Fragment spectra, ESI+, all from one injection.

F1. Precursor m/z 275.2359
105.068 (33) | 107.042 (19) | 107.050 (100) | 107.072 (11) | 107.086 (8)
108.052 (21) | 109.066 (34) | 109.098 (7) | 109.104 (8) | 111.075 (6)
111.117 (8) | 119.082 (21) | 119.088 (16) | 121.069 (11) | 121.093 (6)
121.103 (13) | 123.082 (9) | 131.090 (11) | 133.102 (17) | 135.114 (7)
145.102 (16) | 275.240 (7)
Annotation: Best ion formula, uncertain: C19H31O+. This scan alone may not settle the call. It comes off at 128 s. CE 20.

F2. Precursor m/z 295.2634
113.060 (100) (C6H9O2+) | 114.064 (6)
Annotation: C19H35O2+; most likely C19H34O2 as [M+H]+. No structure assigned. It comes off at 146 s. CE 20.
Ranked candidates for C19H34O2 [M+H]+: tridecyl (2E,4E)-hexa-2,4-dienoate, CC=CC=CC(=O)OCCCCCCCCCCCCC 0.18; none of these 0.82

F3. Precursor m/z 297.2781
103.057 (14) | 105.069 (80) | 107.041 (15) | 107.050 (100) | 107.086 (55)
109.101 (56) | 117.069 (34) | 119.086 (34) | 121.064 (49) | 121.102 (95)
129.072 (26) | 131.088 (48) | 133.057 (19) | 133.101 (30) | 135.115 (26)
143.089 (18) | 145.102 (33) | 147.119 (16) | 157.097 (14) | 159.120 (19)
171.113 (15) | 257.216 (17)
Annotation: Formula candidates: C19H37O2+ (score 0.84, explains 62%). The first would be C19H36O2 as [M+H]+. Under C19H37O2+: fragments: 133.101 C10H13+, 119.086 C9H11+, 109.101 C8H13+, 107.086 C8H11+, 105.069 C8H9+. It comes off at 137 s. CE 20.

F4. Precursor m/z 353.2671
107.049 (13) (C7H7O+) | 109.103 (7) | 113.059 (100) (C6H9O2+) | 114.064 (10) | 114.071 (5)
115.076 (6) (C6H11O2+) | 133.106 (6) | 139.083 (5) | 275.239 (5)
Annotation: Best ion formula, uncertain: C21H37O4+. This scan alone may not settle the call. It comes off at 129 s. CE 20.

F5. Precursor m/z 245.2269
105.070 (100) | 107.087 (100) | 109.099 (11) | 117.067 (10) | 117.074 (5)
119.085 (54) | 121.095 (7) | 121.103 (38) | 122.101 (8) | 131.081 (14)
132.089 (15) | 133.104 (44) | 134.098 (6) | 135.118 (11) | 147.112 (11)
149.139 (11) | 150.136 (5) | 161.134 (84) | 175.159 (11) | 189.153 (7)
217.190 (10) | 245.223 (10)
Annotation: The ion is C18H29+. It comes off at 122 s. CE 20.

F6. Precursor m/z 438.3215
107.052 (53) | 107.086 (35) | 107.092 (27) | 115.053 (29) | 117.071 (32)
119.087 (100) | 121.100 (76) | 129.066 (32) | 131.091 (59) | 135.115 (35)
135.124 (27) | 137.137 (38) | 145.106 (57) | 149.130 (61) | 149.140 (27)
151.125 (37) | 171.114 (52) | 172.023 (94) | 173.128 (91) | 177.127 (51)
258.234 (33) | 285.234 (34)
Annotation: Best ion formula, uncertain: C25H44NO5+. Much of the strong signal is not assigned to this ion. It comes off at 152 s. CE 20.

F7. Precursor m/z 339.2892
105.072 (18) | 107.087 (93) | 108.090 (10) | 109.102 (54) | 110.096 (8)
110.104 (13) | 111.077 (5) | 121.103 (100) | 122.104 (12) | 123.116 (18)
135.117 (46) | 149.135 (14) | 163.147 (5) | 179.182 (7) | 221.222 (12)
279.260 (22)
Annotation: Best ion formula, uncertain: C21H39O3+. This scan alone may not settle the call. It comes off at 149 s. CE 20.

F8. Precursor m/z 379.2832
105.070 (13) (C8H9+) | 107.049 (18) (C7H7O+) | 107.085 (14) (C8H11+) | 109.101 (10) (C8H13+) | 113.060 (100) (C6H9O2+)
114.065 (8) | 117.067 (12) | 119.087 (8) | 121.067 (5) | 121.102 (26)
129.072 (5) | 131.086 (14) (C10H11+) | 133.101 (13) (C10H13+) | 135.081 (4) (C9H11O+) | 135.117 (21)
137.133 (4) (C10H17+) | 143.087 (4) | 145.101 (8) (C11H13+) | 147.118 (8) | 159.119 (6)
161.132 (4) (C12H17+) | 219.212 (11) (C16H27+)
Annotation: Best ion formula, uncertain: C23H39O4+. This scan alone may not settle the call. It comes off at 135 s. CE 20.

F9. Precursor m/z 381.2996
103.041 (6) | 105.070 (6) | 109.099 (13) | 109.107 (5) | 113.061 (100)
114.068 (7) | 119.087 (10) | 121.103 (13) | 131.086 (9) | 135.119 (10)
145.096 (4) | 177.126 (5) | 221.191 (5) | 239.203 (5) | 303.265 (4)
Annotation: Best ion formula, uncertain: C23H41O4+. This scan alone may not settle the call. It comes off at 154 s. CE 20.

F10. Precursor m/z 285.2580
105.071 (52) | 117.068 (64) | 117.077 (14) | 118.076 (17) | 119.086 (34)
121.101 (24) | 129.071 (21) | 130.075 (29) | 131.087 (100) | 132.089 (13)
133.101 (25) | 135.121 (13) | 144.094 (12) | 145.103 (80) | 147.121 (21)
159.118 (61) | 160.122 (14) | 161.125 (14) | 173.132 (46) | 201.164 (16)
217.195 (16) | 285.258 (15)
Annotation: Best ion formula, uncertain: C21H33+. This ion alone may not settle the call. It comes off at 146 s. CE 20.

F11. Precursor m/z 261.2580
105.062 (11) | 105.075 (15) | 107.084 (69) (C8H11+) | 107.090 (48) | 108.087 (9)
109.097 (15) | 109.104 (10) | 111.118 (16) (C8H15+) | 121.039 (5) | 121.102 (100)
123.110 (6) | 131.093 (4) | 135.117 (95) | 149.129 (11) | 149.141 (11)
165.161 (9) | 261.259 (10) (C19H33+ precursor)
Annotation: Best ion formula, uncertain: C19H33+. It comes off at 150 s. CE 20.

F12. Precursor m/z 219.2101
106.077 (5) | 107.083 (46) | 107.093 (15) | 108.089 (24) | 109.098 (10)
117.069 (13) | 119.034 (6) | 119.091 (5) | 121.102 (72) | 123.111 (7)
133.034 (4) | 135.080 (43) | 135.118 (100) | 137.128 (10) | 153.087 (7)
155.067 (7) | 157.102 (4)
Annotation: Best ion formula, uncertain: C16H27+. It comes off at 136 s. CE 20.

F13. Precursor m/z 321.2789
105.071 (6) (C8H9+) | 113.060 (100) (C6H9O2+) | 114.066 (4) | 121.103 (5)
Annotation: C21H37O2+; most likely C21H36O2 as [M+H]+. No structure assigned. It comes off at 153 s. CE 20.

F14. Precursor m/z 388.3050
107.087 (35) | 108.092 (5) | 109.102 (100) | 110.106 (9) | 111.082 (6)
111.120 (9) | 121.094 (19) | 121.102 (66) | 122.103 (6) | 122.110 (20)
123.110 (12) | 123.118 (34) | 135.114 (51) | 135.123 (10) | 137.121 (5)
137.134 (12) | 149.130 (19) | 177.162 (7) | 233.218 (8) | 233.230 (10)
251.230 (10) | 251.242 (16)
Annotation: Best ion formula, uncertain: C21H42NO5+. This ion alone may not settle the call. It comes off at 124 s. CE 20.

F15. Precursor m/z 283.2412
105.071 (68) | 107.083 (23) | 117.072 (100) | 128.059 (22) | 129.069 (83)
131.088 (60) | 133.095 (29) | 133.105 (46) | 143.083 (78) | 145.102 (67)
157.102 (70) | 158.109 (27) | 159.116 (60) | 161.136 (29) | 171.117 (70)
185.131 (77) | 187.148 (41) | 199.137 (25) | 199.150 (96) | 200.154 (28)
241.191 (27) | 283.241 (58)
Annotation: The ion is C21H31+. This ion alone may not settle the call. Much of the strong signal is not assigned to this ion. It comes off at 136 s. CE 20.

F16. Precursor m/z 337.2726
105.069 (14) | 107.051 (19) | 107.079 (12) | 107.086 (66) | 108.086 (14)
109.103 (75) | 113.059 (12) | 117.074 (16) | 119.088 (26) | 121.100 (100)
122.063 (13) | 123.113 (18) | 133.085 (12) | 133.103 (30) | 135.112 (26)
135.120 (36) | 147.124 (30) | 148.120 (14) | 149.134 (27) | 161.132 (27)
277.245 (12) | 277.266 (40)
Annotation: The ion is C21H37O3+. Much of the strong signal is not assigned to this ion. It comes off at 127 s. CE 20.

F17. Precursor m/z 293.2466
113.060 (100) (C6H9O2+) | 114.059 (6) | 114.065 (6)
Annotation: The ion is C19H33O2+. This scan alone may not settle the call. It comes off at 128 s. CE 20.
Ranked candidates for C19H32O2 [M+H]+: Androstane-3,17-diol, CC12CCC3C(CCC4CC(O)CCC43C)C1CCC2O 0.07; CCCC(=O)OC(C)(C)C1CCC(C)C2=C(C1)C(C)CC2 0.03; none of these 0.90

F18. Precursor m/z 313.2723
107.087 (4) | 109.090 (28) | 109.101 (100) (C8H13+) | 110.104 (13) | 111.114 (4)
121.026 (6) | 121.101 (8) | 123.120 (19) | 137.132 (10) (C10H17+) | 145.108 (5)
199.166 (5)
Annotation: Best ion formula, uncertain: C19H37O3+. It comes off at 131 s. CE 20.

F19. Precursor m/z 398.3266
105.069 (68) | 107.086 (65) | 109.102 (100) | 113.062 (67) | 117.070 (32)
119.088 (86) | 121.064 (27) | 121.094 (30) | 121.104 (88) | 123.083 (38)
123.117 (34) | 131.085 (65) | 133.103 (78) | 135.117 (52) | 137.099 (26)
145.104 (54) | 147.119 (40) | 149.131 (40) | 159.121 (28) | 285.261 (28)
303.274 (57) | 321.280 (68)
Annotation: Best ion formula, uncertain: C23H44NO4+. This spectrum alone may not be enough to confirm it. It comes off at 146 s. CE 20.

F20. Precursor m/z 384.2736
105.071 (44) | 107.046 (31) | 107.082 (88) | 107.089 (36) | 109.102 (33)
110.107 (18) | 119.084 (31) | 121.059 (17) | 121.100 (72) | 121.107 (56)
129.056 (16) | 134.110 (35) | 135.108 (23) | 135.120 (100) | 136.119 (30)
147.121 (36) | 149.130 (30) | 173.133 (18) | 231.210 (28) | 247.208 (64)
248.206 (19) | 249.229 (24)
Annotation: Best ion formula, uncertain: C21H38NO5+. This scan alone may not settle the call. Much of the strong signal is not assigned to this ion. It comes off at 115 s. CE 20.

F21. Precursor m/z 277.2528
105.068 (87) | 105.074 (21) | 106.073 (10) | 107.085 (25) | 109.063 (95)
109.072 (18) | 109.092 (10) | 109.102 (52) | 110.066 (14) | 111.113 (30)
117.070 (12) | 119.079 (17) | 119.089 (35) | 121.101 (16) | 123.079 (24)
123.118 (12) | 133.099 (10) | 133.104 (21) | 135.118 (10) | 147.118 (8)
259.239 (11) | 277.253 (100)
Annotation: The ion is C19H33O+. This scan alone may not settle the call. Much of the strong signal is not assigned to this ion. It comes off at 147 s. CE 20.

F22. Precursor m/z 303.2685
105.071 (100) (C8H9+) | 107.080 (19) | 107.087 (78) (C8H11+) | 109.066 (16) | 109.103 (63)
117.071 (39) (C9H9+) | 119.086 (88) (C9H11+) | 121.064 (17) (C8H9O+) | 121.102 (95) | 123.081 (32) (C8H11O+)
131.085 (71) (C10H11+) | 133.103 (57) | 135.116 (41) | 137.096 (15) (C9H13O+) | 145.104 (51)
147.119 (28) | 149.131 (15) | 159.118 (16) (C12H15+) | 161.134 (20) | 173.135 (25)
285.260 (16) | 303.267 (17) (C21H35O+ precursor)
Annotation: Best ion formula, uncertain: C21H35O+. This ion alone may not settle the call. It comes off at 145 s. CE 20.

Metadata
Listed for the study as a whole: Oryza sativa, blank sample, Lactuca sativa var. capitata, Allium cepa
Acquired on: Waters Xevo G2 Q-Tof
Run details: organism: Persea americana; tissue: seed
Dataset: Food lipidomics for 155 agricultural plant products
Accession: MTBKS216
